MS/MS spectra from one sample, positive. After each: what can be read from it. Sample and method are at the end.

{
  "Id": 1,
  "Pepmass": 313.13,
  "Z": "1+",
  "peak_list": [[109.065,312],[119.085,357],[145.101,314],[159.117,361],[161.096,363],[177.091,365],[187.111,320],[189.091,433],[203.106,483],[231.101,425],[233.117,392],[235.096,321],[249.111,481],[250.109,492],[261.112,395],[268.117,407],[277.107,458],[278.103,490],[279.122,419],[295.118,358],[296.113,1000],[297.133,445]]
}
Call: Likely calcium adduct ion: CaC12H23N3O4+. It comes off at 3.7 min.

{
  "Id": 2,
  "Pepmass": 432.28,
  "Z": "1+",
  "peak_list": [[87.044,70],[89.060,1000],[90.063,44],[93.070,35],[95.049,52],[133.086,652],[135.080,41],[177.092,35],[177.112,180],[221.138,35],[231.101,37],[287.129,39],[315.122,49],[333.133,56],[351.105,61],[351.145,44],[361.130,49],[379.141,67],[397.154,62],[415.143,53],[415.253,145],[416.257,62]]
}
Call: By mass alone: 133.086 C6H13O3+, 95.049 C6H7O+, 89.060 C4H9O2+, 87.044 C4H7O2+. Often a marker: 133.086 (polyethylene glycol unit), 89.060 (polyethylene glycol unit); isomers are possible. No formula scored well. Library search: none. It comes off at 3.8 min.

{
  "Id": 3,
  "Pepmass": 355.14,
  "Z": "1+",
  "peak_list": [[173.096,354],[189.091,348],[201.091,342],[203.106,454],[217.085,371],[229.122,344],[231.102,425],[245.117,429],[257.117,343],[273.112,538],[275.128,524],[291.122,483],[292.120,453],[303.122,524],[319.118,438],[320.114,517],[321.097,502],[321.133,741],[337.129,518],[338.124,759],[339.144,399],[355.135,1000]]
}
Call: Reads as metal adduct ion. It comes off at 3.8 min.

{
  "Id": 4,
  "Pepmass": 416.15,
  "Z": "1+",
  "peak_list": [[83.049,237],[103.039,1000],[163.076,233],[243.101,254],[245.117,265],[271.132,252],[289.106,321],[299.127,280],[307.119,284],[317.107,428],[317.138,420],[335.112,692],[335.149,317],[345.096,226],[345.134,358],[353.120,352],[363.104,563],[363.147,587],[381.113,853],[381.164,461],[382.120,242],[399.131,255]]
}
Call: By mass alone: 103.039 C4H7O3+, 83.049 C5H7O+. No formula scored well. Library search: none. It comes off at 3.8 min.

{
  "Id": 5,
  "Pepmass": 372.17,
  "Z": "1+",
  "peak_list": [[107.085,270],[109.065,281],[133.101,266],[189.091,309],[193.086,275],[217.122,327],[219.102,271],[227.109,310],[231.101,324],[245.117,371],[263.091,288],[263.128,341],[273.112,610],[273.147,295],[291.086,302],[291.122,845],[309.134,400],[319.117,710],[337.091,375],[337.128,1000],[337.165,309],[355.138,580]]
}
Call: Reads as metal adduct ion. A better scan would help confirm this. It comes off at 3.8 min.

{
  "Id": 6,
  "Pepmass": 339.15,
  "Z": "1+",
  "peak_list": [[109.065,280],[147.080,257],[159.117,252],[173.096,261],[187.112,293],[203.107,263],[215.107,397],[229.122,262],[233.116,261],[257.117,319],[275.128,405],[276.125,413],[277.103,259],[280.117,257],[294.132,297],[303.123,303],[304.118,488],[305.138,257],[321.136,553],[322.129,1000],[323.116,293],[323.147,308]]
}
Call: By mass alone: 159.117 C12H15+, 109.065 C7H9O+. No formula scored well. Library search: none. It comes off at 3.8 min.

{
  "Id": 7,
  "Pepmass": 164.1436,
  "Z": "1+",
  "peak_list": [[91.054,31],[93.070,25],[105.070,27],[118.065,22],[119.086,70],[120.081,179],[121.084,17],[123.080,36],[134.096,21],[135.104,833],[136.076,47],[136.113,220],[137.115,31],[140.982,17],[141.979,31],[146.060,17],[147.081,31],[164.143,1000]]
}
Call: By mass alone: 136.113 C9H14N+, 120.081 C8H10N+, 119.086 C9H11+. Often a marker: 120.081 (phenylalanine immonium); isomers are possible. No formula scored well. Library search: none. It comes off at 3.9 min.

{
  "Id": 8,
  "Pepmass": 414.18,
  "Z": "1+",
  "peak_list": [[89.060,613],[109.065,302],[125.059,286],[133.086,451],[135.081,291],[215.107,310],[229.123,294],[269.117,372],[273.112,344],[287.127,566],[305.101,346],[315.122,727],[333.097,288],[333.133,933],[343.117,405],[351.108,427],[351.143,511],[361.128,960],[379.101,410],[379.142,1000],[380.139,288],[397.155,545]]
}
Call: Reads as metal adduct ion. It comes off at 3.8 min.

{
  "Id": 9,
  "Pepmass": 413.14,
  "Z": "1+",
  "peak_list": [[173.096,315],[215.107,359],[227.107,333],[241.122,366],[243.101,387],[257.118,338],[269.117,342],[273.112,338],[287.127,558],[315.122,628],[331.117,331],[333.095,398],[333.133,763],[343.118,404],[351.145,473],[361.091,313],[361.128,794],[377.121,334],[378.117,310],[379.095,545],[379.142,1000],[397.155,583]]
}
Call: No formula scored well. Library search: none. It comes off at 3.8 min.

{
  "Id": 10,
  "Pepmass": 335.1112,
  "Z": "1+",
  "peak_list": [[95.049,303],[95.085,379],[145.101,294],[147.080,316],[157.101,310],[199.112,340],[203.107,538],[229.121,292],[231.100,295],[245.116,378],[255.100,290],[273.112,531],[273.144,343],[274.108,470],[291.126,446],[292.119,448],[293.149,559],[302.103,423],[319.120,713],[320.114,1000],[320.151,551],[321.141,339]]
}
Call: By mass alone: 157.101 C12H13+, 145.101 C11H13+, 95.085 C7H11+, 95.049 C6H7O+. No formula scored well. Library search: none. It comes off at 3.8 min.

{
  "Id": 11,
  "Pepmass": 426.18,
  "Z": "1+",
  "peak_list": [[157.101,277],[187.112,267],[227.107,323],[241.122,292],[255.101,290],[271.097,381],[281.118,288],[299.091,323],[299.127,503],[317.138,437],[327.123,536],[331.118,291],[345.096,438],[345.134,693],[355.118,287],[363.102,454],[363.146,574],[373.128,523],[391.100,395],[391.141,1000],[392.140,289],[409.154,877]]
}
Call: Likely calcium adduct ion: CaC16H35N2O6Cl+. It comes off at 3.8 min.

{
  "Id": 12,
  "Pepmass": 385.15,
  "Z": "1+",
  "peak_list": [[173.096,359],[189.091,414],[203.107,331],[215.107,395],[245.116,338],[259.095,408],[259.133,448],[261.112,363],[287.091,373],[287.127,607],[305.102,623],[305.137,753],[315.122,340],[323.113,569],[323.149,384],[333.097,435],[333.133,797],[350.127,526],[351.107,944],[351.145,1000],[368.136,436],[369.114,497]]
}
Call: Reads as metal adduct ion. It comes off at 3.9 min.

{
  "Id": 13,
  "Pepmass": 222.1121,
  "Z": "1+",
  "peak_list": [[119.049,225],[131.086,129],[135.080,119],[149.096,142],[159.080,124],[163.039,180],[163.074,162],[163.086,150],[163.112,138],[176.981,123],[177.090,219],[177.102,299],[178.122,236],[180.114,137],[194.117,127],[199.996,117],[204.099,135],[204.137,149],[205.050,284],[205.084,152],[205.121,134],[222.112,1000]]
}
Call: By mass alone: 149.096 C10H13O+, 135.080 C9H11O+, 131.086 C10H11+. No formula scored well. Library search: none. It comes off at 3.8 min.

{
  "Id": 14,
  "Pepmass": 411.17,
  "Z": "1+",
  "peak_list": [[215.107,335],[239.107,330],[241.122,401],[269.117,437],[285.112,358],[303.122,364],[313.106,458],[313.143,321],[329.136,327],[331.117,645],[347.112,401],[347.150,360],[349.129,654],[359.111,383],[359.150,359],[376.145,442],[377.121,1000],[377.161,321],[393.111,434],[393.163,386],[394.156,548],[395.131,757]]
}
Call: No formula scored well. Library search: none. It comes off at 3.8 min.

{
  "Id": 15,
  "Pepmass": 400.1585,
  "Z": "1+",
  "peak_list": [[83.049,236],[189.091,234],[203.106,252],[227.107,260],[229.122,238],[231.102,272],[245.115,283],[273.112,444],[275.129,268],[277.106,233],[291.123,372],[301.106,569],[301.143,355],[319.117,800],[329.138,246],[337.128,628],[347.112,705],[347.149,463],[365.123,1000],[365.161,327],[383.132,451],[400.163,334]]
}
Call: By mass alone: 83.049 C5H7O+. No formula scored well. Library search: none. It comes off at 3.8 min.

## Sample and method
Source given for the study: environmental samples
Instrument: Q Exactive
Preparation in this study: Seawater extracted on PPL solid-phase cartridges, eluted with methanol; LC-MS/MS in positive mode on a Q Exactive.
Extract: PPL solid-phase extraction
Method: positive mode
Material: seawater dissolved organic matter
Dataset: Marine DOM Hawaii K-Bay Survey
